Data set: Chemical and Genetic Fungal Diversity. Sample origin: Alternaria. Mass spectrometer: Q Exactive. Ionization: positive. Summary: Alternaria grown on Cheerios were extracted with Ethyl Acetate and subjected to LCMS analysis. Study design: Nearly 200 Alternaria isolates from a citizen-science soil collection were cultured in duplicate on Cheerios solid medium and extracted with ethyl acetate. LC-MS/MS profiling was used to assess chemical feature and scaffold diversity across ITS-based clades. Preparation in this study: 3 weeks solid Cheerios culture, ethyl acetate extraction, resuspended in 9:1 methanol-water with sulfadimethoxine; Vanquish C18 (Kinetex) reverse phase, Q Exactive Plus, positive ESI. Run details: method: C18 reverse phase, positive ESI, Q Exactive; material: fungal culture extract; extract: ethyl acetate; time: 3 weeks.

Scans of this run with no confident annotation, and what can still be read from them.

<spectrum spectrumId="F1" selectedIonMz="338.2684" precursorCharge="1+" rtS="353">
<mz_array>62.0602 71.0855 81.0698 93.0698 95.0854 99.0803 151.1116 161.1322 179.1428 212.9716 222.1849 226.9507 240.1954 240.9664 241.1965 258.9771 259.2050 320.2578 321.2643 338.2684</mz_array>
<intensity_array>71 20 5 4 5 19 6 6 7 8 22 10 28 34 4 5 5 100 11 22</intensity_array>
<label>"C2H8NO+" "C5H11+" "C6H9+" "C7H9+" "C7H11+" "C6H11O+" "C10H15O+" "C12H17+" "C12H19O+" "" "C14H24NO+" "" "C14H26NO2+ (C6H10O lost)" "" "" "" "C18H27O+ (C2H9NO2 lost)" "C20H34NO2+ (H2O lost)" "" "C20H36NO3+ precursor"</label>
</spectrum>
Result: Likely the lipid NAE 18:3;O (C20H35NO3, [M+H]+). Confidence 0.82.

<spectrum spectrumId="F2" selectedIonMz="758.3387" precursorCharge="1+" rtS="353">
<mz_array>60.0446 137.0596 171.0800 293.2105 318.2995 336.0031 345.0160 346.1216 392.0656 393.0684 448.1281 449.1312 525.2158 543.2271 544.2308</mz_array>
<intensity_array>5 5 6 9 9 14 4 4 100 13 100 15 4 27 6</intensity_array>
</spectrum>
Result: Low-mass fragments fit 137.0596 C8H9O2+, 60.0446 C2H6NO+.

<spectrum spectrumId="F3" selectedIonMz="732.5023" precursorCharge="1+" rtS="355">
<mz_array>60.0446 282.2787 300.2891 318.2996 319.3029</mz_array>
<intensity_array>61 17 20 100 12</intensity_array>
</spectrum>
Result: Candidate ion formulas, none certain: C42H70NO9+, score 0.30. Low-mass fragments fit 60.0446 C2H6NO+.

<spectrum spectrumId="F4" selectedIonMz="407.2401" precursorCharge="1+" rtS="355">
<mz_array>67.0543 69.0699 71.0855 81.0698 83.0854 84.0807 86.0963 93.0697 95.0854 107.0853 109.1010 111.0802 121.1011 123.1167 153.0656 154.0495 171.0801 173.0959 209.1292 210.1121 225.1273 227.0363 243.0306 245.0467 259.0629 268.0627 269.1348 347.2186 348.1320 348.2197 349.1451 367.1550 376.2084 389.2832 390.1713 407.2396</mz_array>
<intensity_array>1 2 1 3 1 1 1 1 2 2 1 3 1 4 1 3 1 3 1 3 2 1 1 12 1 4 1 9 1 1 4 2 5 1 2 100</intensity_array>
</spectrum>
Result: C21H36NaO6+; most likely C21H36O6 as [M+Na]+. No structure assigned.

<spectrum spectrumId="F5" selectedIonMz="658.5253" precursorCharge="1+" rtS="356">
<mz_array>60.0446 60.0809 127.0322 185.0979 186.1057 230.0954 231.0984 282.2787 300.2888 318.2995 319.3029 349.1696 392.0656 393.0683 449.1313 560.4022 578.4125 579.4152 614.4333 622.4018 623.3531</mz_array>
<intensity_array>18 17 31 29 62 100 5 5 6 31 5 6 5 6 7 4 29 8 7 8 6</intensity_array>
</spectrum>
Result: Ion formula probably C37H72NO8+. A better scan would help confirm this.

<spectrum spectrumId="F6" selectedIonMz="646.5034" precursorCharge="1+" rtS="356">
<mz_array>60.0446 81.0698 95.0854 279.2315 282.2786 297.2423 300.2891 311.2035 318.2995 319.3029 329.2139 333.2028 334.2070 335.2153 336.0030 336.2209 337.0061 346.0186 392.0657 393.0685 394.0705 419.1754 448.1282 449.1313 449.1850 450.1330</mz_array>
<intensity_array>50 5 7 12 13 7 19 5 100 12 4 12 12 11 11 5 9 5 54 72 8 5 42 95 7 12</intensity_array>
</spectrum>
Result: Ion formula probably C39H68NO6+. Some main peaks are unassigned, so the spectrum may be mixed.

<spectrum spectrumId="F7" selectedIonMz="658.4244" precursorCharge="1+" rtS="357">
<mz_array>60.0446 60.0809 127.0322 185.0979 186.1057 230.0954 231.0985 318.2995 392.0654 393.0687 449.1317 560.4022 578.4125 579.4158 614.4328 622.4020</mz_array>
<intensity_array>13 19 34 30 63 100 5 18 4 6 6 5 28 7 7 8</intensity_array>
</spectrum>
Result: Low-mass fragments fit 60.0809 C3H10N+, 60.0446 C2H6NO+.

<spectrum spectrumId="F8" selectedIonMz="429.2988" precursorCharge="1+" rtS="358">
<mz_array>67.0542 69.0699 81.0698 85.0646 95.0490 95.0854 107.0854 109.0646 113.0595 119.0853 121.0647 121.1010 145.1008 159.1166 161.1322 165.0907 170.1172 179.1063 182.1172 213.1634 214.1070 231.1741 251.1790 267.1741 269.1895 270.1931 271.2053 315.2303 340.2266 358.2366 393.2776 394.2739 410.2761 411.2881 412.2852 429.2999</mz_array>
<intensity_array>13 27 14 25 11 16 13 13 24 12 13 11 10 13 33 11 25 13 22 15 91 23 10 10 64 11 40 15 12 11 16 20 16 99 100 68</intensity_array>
<label>"C5H7+" "C5H9+" "C6H9+" "C5H9O+" "C6H7O+" "C7H11+" "C8H11+" "C7H9O+" "C6H9O2+" "C9H11+" "C8H9O+" "" "C11H13+" "C12H15+" "C12H17+" "C10H13O2+" "" "C11H15O2+" "" "C16H21+" "" "C16H23O+" "C19H23+" "C19H23O+" "C19H25O+" "" "C19H27O+" "" "" "" "C27H37O2+ (2 H2O lost)" "" "" "C27H39O3+ (H2O lost)" "" "C27H41O4+ precursor"</label>
</spectrum>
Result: C27H41O4+; most likely C27H40O4 as [M+H]+. No structure assigned. Likely class: Steroids and steroid derivatives. Confidence 0.93.
Structure candidates for C27H40O4 [M+H]+, most likely first: CC1C2C(CC3C4CCC5=CC(=O)CCC5(C)C4CCC32C)OC12CCC(C)(CO)O2 (in silico) 6%; CC1C2C(CC3C4CC=C5CC(=O)CCC5(C)C4CCC32C)OC12CCC(C)(O)CO2 4%; CC(CCC1OC2CC3C4CCC5=CC(=O)CCC5(C)C4CCC3(C)C2C1C)C(=O)O 4%; something else 86%
